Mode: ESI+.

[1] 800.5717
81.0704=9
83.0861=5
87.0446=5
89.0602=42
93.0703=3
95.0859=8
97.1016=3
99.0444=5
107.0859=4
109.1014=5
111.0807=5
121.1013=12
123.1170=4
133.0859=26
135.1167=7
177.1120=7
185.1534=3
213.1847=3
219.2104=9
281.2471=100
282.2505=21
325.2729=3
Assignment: Likely formula C40H78O14 ([M+NH4]+, ion C40H82NO14+). Likely class: Fatty Acyls. tR 340 s.
Annotated peaks: 281.2471 = C18H33O2+; 219.2104 = C16H27+; 177.1120 = C8H17O4+; 135.1167 = C10H15+; 133.0859 = C6H13O3+; 121.1013 = C9H13+; 111.0807 = C7H11O+; 109.1014 = C8H13+; 99.0444 = C5H7O2+; 95.0859 = C7H11+; 89.0602 = C4H9O2+; 87.0446 = C4H7O2+; 83.0861 = C6H11+; 81.0704 = C6H9+
Possible structures for C40H78O14 [M+NH4]+ (probability): CCCCCCC=CCCCCCCCC(=O)OCCOCCOCCOCCOCCOCCOCCOCCOCCOCCOCCOCCO (in silico) 0.13; CCCCCCC(O)CC=CCCCCCCCC(=O)OCCOCCOCCOCCOCCOCCOCCOCCOCCOCCOCCO (in silico) 0.04; not listed 0.83

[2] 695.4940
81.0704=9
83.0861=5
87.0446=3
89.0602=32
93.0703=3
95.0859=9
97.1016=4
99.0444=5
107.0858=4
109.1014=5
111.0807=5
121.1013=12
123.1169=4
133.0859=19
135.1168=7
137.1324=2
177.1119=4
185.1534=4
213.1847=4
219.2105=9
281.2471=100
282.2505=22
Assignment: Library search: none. Tentative formulas, best first: C36H71O12+, score 0.54; C37H67N4O8+, score 0.19. If right, neutral C36H70O12, [M+H]+. If C36H71O12+: fragments: 281.2471 C18H33O2+, 219.2105 C16H27+, 135.1168 C10H15+, 133.0859 C6H13O3+, 123.1169 C9H15+, 121.1013 C9H13+, 111.0807 C7H11O+, 109.1014 C8H13+, 99.0444 C5H7O2+, 95.0859 C7H11+, 89.0602 C4H9O2+, 83.0861 C6H11+, 81.0704 C6H9+. tR 340 s.

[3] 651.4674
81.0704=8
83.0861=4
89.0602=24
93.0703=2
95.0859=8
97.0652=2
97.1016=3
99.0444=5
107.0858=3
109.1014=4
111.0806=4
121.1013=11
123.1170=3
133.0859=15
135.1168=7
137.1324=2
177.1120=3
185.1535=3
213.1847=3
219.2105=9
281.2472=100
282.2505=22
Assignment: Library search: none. Tentative formulas, best first: C34H67O11+, score 0.50; C35H63N4O7+, score 0.34. If right, neutral C34H66O11, [M+H]+. If C34H67O11+: assigned ions: 281.2472 C18H33O2+, 219.2105 C16H27+, 135.1168 C10H15+, 133.0859 C6H13O3+, 121.1013 C9H13+, 111.0806 C7H11O+, 109.1014 C8H13+, 99.0444 C5H7O2+, 95.0859 C7H11+, 89.0602 C4H9O2+, 83.0861 C6H11+, 81.0704 C6H9+. tR 340 s.

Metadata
Listed for the study as a whole: Homo sapiens, environmental samples
Mass spectrometer: Orbitrap (Q-Exactive)
Study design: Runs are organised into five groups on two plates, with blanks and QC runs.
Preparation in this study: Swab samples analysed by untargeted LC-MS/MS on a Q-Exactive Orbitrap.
Material: swab
MassIVE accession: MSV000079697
